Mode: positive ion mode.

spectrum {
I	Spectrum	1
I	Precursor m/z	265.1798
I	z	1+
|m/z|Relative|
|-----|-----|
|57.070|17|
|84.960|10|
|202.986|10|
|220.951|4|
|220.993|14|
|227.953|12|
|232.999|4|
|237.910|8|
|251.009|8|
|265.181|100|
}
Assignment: Tentative composition C16H25O3+. The call may need more than this one scan. Retention 13.0 min. Collision energy 32.

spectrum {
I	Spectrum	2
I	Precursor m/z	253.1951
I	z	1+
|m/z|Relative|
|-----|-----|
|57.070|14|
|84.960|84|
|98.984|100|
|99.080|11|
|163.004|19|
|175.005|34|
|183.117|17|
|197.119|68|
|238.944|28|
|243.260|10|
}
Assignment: Small ions: 57.070 C4H9+. The spectrum may be mixed. Retention 13.0 min. Collision energy 32.

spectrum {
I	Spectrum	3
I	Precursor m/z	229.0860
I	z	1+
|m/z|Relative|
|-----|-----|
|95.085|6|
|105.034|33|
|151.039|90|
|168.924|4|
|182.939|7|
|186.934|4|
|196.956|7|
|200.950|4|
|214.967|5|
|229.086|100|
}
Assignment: Likely oxybenzone, COc1ccc(C(=O)c2ccccc2)c(O)c1 or a close isomer (C14H12O3, [M+H]+). (p = 0.73). Retention 13.1 min. Collision energy 32.
Assigned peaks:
  m/z 105.034 C7H5O+
  m/z 151.039 C8H7O3+ (C6H6 lost)
  m/z 229.086 precursor
Possible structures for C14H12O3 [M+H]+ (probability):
  oxybenzone, COc1ccc(C(=O)c2ccccc2)c(O)c1 44%
  not listed 56%

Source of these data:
Sample origin: Homo sapiens
MS platform: Thermo Q Exactive HF-X Orbitrap
Birth outcome: Not-live birth
Material: seminal plasma
Clinical group: low semen quality
Run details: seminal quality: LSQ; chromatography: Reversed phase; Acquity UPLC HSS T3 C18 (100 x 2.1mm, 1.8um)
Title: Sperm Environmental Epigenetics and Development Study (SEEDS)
